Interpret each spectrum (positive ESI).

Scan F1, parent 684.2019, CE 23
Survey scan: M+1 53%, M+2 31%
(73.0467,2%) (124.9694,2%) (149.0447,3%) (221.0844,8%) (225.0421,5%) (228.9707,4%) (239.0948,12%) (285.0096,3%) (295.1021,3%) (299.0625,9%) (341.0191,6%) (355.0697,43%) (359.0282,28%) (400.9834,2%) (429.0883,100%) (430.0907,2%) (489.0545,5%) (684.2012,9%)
Likely siloxane background ion. RT = 0.0 min

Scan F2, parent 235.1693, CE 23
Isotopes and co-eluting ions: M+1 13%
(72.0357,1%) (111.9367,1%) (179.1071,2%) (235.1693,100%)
Mass differences fit C4H8 to 179.1071. Ion formula C15H23O2+; adduct and structure open. RT = 0.1 min

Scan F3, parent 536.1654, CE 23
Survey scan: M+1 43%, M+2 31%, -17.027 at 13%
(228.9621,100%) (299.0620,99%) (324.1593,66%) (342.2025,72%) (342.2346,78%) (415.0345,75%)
Likely siloxane background ion. This scan alone may not settle the call. RT = 0.1 min

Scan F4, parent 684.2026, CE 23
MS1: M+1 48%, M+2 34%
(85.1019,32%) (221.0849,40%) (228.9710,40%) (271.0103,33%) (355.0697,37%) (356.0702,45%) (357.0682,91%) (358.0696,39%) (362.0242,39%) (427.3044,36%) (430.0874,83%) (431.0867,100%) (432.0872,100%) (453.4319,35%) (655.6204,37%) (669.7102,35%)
Likely siloxane background ion. This scan alone may not settle the call. RT = 0.1 min

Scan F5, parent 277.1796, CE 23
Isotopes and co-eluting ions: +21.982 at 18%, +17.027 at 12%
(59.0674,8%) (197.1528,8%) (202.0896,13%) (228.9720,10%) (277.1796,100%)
Best ion formula, uncertain: C17H25O3+. RT = 0.1 min

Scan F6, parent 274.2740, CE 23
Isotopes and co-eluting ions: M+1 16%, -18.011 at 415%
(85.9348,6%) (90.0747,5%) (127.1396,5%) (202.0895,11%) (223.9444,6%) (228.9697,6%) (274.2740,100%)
Best ion formula, uncertain: C16H36NO2+. RT = 0.1 min

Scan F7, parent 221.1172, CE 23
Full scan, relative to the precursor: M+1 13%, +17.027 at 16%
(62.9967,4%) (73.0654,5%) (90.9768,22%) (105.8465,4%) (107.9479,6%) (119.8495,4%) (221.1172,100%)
Best ion formula, uncertain: C13H17O3+. May be an in-source fragment. RT = 0.1 min

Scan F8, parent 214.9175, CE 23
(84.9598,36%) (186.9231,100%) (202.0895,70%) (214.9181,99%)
Mass differences fit CO to 186.9231. Best ion formula, uncertain: C5HClNaO4S+. This scan alone may not settle the call. RT = 0.1 min

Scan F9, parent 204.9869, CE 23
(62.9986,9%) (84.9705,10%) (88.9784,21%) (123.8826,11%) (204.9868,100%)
Likely inorganic or metal-containing ion. The spectrum may be mixed. RT = 0.1 min

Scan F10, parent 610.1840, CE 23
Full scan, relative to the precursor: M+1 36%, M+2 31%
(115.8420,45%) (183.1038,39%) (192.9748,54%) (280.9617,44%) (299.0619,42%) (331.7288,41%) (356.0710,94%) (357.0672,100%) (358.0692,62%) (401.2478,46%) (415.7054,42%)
Likely siloxane background ion. This scan alone may not settle the call. RT = 0.2 min

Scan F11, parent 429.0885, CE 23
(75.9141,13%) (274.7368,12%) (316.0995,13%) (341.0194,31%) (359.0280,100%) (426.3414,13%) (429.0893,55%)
Likely siloxane background ion. This scan alone may not settle the call. RT = 0.2 min

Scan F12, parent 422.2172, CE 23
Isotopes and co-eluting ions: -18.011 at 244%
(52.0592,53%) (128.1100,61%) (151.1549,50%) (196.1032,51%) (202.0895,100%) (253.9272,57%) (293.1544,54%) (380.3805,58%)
Best ion formula, uncertain: C22H32NO7+. This scan alone may not settle the call. Much of the strong signal is not assigned to this ion. RT = 0.2 min

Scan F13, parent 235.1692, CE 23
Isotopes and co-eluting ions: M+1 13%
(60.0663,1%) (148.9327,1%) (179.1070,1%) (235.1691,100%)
Mass differences fit C4H8 to 179.1070. Best ion formula, uncertain: C15H23O2+. RT = 0.2 min

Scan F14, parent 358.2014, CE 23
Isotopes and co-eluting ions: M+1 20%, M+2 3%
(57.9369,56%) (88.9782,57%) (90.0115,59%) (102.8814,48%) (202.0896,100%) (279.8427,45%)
Best ion formula, uncertain: C21H28NO4+. This scan alone may not settle the call. Much of the strong signal is not assigned to this ion. RT = 0.2 min

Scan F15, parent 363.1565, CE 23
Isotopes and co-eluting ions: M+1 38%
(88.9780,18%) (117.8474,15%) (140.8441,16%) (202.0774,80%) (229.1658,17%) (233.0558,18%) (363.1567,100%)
Best ion formula, uncertain: C21H24NaO4+. This ion alone may not settle the call. Much of the strong signal is not assigned to this ion. RT = 0.2 min

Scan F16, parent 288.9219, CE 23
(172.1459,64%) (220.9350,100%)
Likely inorganic or metal-containing ion. This scan alone may not settle the call. RT = 0.2 min

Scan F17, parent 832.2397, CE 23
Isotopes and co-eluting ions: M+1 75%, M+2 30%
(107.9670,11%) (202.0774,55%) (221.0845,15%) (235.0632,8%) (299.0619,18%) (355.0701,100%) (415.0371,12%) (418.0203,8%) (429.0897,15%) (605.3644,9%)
Likely siloxane background ion. RT = 0.3 min

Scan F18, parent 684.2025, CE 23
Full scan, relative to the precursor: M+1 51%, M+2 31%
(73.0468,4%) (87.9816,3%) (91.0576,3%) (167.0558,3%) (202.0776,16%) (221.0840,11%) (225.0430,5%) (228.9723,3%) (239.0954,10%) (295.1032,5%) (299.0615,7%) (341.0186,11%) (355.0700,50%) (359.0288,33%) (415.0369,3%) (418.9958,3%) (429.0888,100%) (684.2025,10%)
Likely siloxane background ion. RT = 0.3 min

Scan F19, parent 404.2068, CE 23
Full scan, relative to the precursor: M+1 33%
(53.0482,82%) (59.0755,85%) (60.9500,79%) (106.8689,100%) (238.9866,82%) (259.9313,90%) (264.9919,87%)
Best ion formula, uncertain: C22H30NO6+. This ion alone may not settle the call. Much of the strong signal is not assigned to this ion. RT = 0.3 min

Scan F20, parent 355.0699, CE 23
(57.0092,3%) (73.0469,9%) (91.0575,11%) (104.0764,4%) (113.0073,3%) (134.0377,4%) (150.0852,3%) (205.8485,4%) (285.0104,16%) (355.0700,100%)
Likely siloxane background ion. RT = 0.3 min

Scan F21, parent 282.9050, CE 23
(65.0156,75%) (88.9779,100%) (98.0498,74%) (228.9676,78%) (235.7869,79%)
Likely inorganic or metal-containing ion. RT = 0.3 min

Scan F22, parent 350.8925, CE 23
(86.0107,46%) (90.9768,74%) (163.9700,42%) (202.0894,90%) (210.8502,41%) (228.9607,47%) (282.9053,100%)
Likely inorganic or metal-containing ion. RT = 0.3 min

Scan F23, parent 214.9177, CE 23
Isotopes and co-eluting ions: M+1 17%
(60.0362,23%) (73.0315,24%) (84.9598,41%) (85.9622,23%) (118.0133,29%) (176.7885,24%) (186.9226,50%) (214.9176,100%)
Likely inorganic or metal-containing ion. RT = 0.3 min

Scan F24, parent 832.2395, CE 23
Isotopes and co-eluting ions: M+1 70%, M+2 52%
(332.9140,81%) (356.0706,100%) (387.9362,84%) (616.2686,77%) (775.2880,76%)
Likely siloxane background ion. This scan alone may not settle the call. RT = 0.3 min

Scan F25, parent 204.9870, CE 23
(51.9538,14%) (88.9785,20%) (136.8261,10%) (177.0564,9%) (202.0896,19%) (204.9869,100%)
Likely inorganic or metal-containing ion. The spectrum may be mixed. RT = 0.3 min

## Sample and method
Source: Homo sapiens
Acquired on: Thermo Orbitrap Exploris 240
Strain: HFF-hTERT fibroblasts
Material: cultured fibroblast cells
Treatment: HCMV infection (TB40/E-GFP)
Time: 48 hours post infection
Sample: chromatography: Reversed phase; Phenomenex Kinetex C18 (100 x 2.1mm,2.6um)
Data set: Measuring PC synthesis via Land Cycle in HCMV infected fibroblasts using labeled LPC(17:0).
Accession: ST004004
